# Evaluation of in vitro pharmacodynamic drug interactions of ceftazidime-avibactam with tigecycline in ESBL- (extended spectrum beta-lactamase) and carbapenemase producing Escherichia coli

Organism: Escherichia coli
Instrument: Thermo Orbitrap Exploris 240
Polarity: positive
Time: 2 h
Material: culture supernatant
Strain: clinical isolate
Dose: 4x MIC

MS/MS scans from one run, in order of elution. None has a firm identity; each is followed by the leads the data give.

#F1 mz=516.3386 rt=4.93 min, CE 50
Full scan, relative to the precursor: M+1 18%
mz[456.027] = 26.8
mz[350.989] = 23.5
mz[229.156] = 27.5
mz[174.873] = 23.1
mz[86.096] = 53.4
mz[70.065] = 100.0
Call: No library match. Formula: undetermined. By mass alone: 86.096 C5H12N+, 70.065 C4H8N+. Often a marker: 86.096 (leucine or isoleucine immonium), 70.065 (proline immonium); isomers are possible.

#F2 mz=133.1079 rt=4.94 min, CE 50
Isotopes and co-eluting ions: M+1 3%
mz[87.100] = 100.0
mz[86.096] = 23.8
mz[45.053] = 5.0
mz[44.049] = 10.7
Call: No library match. Formula: undetermined. By mass alone: 86.096 C5H12N+, 44.049 C2H6N+. Often a marker: 86.096 (leucine or isoleucine immonium); isomers are possible.

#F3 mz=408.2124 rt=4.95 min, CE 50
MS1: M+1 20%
mz[233.165] = 11.7 "C14H21N2O+"
mz[148.060] = 4.5 "C5H10NO4+"
mz[120.081] = 100.0 "C8H10N+"
mz[96.081] = 7.6 "C6H10N+"
mz[86.096] = 54.0 "C5H12N+"
mz[70.065] = 4.4 "C4H8N+"
Call: C20H30N3O6+; most likely C20H29N3O6 as [M+H]+. No structure assigned. Class: Polypeptides. (p = 0.97).
Candidates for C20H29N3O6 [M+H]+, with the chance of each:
- Leu-Phe-Glu, CC(C)CC(N)C(=O)NC(Cc1ccccc1)C(=O)NC(CCC(=O)O)C(=O)O: 28%
- Ile-Phe-Glu, CCC(C)C(N)C(=O)NC(Cc1ccccc1)C(=O)NC(CCC(=O)O)C(=O)O: 17%
- other: 55%

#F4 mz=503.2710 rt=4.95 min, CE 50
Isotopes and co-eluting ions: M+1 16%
mz[438.997] = 10.5
mz[132.102] = 46.0 "C6H14NO2+"
mz[102.055] = 17.1 "C4H8NO2+"
mz[100.124] = 11.1
mz[92.009] = 10.5
mz[87.889] = 10.6
mz[86.096] = 100.0 "C5H12N+"
mz[84.044] = 67.3 "C4H6NO+"
Call: Best ion formula, uncertain: C22H39N4O9+. (p = 0.74)

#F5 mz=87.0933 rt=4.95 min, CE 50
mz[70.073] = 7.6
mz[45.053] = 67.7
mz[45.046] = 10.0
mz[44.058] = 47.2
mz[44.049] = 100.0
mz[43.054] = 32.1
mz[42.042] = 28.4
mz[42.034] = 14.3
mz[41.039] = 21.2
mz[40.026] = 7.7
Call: Possibly a dimer of the ion at 44.049. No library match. Formula: undetermined. By mass alone: 44.049 C2H6N+, 43.054 C3H7+, 42.034 C2H4N+, 41.039 C3H5+. The spectrum may be mixed.

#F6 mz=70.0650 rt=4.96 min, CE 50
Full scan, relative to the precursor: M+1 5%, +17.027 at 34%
mz[70.065] = 100.0 "precursor"
mz[68.049] = 1.0
mz[43.054] = 1.0 "C3H7+ loss of HCN"
mz[41.038] = 0.8 "C3H5+ loss of CH3N"
Call: The ion is C4H8N+. (p = 0.99)

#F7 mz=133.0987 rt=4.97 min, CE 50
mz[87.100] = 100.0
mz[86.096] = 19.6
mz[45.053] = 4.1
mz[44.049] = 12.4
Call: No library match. Formula: undetermined. By mass alone: 86.096 C5H12N+, 44.049 C2H6N+. Often a marker: 86.096 (leucine or isoleucine immonium); isomers are possible. The spectrum may be mixed.

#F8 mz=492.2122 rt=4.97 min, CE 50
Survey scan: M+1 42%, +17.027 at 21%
mz[283.144] = 12.1 "C17H19N2O2+"
mz[136.076] = 100.0 "C8H10NO+"
mz[120.081] = 84.0 "C8H10N+"
mz[119.049] = 15.1 "C8H7O+"
mz[91.054] = 18.0 "C7H7+"
Call: Tentatively Phe-Tyr-Tyr, NC(Cc1ccccc1)C(=O)NC(Cc1ccc(O)cc1)C(=O)NC(Cc1ccc(O)cc1)C(=O)O or a related isomer (C27H29N3O6, [M+H]+). Class: Polypeptides. (p = 0.53).
Candidates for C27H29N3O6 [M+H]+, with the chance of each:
- Tyr-Phe-Tyr, NC(Cc1ccc(O)cc1)C(=O)NC(Cc1ccccc1)C(=O)NC(Cc1ccc(O)cc1)C(=O)O: 26%
- Phe-Tyr-Tyr, NC(Cc1ccccc1)C(=O)NC(Cc1ccc(O)cc1)C(=O)NC(Cc1ccc(O)cc1)C(=O)O: 19%
- other: 55%

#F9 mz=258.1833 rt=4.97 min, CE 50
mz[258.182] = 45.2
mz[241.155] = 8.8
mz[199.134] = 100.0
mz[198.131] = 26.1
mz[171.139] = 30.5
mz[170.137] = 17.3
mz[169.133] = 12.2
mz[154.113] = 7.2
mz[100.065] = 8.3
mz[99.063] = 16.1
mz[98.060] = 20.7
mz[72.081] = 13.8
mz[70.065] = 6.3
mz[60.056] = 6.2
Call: Best ion formula, uncertain: C11H22N5O2+. The selected precursor is its M+2 isotope peak.

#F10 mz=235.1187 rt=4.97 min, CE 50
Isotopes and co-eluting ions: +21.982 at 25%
mz[235.119] = 60.1 "precursor"
mz[189.146] = 23.3
mz[136.076] = 11.4 "C8H10NO+ loss of C3H5N3O"
mz[133.084] = 14.1
mz[132.081] = 8.5 "C9H10N+"
mz[120.080] = 7.7 "C8H10N+"
mz[119.073] = 8.3
mz[110.071] = 100.0 "C5H8N3+"
mz[106.073] = 31.9
mz[105.069] = 22.6 "C8H9+"
mz[91.054] = 7.8 "C7H7+"
mz[82.053] = 20.6
mz[72.081] = 11.6 "C4H10N+"
mz[70.065] = 34.5 "C4H8N+"
Call: Tentatively Cyclo(his-pro), O=C1C(Cc2cnc[nH]2)N=C(O)C2CCCN12 (C11H14N4O2, [M+H]+). Class: Carboxylic acids and derivatives. (p = 0.69).
Candidates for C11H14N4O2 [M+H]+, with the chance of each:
- Cyclo(his-pro), O=C1C(Cc2cnc[nH]2)N=C(O)C2CCCN12: 69%
- CC1CC2NC(=O)C(Cc3cnc[nH]3)N2C1=O (in silico): 4%
- other: 27%

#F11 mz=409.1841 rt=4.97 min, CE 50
mz[409.185] = 22.1 "precursor"
mz[352.349] = 8.9
mz[131.053] = 9.7
mz[121.084] = 83.4
mz[120.081] = 100.0 "C8H10N+"
mz[96.081] = 19.3 "C6H10N+"
mz[89.083] = 8.1
mz[87.100] = 18.1
mz[86.096] = 64.4 "C5H12N+"
mz[70.065] = 14.0 "C4H8N+"
Call: C17H30KN4O5+; most likely C17H30N4O5 as [M+K]+. No structure assigned. Class: Polypeptides. Another ion of the same compound would help confirm this. (p = 0.86)

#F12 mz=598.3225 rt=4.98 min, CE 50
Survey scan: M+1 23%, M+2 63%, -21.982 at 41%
mz[263.141] = 16.0 "C17H20NaO+"
mz[228.434] = 34.3
mz[228.402] = 37.5
mz[203.058] = 7.9 "C12H8N2Na+"
mz[78.154] = 8.1
mz[70.065] = 100.0 "C4H8N+"
Call: Best ion formula, uncertain: C29H45N5NaO7+. Another ion of the same compound would help confirm this. (p = 0.70)

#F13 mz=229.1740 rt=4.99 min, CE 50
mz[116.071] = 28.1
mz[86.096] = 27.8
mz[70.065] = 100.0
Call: The ion is C11H22N3O2+. The selected precursor is its M+1 isotope peak. (p = 0.91) The spectrum may be mixed.

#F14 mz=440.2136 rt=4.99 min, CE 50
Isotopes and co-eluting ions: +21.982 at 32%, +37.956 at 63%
mz[266.115] = 4.9
mz[187.107] = 4.9 "C8H15N2O3+"
mz[169.133] = 12.0 "C9H17N2O+"
mz[155.082] = 5.3 "C7H11N2O2+"
mz[127.087] = 6.3 "C6H11N2O+"
mz[70.065] = 100.0 "C4H8N+"
Call: C19H30N5O7+; most likely C19H29N5O7 as [M+H]+. No structure assigned. Class: Polypeptides. A better scan would help confirm this. (p = 0.90).
Candidates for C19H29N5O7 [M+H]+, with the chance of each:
- CC(C)C(NC(=O)C1CCCN1C(=O)CNC(=O)C1CCC(=O)N1)C(=O)NCC(=O)O (in silico): 20%
- other: 80%

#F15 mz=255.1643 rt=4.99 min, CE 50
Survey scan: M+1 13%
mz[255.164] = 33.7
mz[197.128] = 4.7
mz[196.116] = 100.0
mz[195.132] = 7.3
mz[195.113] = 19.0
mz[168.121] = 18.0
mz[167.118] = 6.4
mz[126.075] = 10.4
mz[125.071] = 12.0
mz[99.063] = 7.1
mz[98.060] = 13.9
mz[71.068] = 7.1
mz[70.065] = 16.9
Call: The ion is C11H20N5O2+. The selected precursor is its M+1 isotope peak.
